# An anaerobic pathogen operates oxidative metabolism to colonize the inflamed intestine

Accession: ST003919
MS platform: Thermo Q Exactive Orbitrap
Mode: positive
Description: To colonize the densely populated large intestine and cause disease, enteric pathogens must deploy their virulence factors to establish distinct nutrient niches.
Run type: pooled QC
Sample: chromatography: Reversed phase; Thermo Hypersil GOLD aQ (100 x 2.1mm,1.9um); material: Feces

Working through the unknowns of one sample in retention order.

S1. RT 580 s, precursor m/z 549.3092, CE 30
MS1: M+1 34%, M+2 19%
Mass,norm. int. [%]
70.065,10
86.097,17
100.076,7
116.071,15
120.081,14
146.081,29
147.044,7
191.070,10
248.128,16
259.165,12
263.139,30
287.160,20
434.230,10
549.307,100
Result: By mass alone: 146.081 C6H12NO3+, 120.081 C8H10N+, 116.071 C5H10NO2+, 100.076 C5H10NO+, 86.097 C5H12N+, 70.065 C4H8N+. Often a marker: 120.081 (phenylalanine immonium), 86.097 (leucine or isoleucine immonium), 70.065 (proline immonium); isomers are possible.

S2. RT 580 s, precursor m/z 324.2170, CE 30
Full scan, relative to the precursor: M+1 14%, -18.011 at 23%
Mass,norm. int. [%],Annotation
84.081,27,C5H10N+
86.097,100,C5H12N+
105.070,20,C8H9+
132.102,76,C6H14NO2+
133.101,52,C10H13+
147.117,50,C11H15+
151.112,39,C10H15O+
175.112,25,C12H15O+
193.123,34,C12H17O2+
278.212,27,C17H28NO2+
292.176,40,
292.680,21,
306.208,43,
324.220,39,C18H30NO4+ precursor
Result: Tentatively JA-L-Ile, CCC=CCC1C(=O)CCC1CC(=O)NC(C(=O)O)C(C)CC or a related isomer (C18H29NO4, [M+H]+). Likely class: Carboxylic acids and derivatives. Estimated probability 0.55.
Structure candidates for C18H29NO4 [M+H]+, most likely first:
JA-L-Ile, CCC=CCC1C(=O)CCC1CC(=O)NC(C(=O)O)C(C)CC: 55%
CCC=CCC1C(=O)CCC1CC(=O)NC(CC(C)C)C(=O)O: 9%
not listed: 36%

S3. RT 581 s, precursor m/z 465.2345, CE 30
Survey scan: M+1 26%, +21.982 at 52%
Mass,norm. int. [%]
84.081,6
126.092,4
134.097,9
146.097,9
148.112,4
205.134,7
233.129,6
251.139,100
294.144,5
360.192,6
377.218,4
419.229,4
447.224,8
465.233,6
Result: Formula candidates: C22H33N4O7+ 0.85. Top candidate: [M+H]+ of C22H32N4O7. Assuming C22H33N4O7+: main product ions: 447.224 C22H31N4O6+, 360.192 C19H26N3O4+, 251.139 C13H19N2O3+, 233.129 C13H17N2O2+, 205.134 C12H17N2O+, 148.112 C10H14N+, 146.097 C10H12N+, 134.097 C9H12N+, 84.081 C5H10N+.
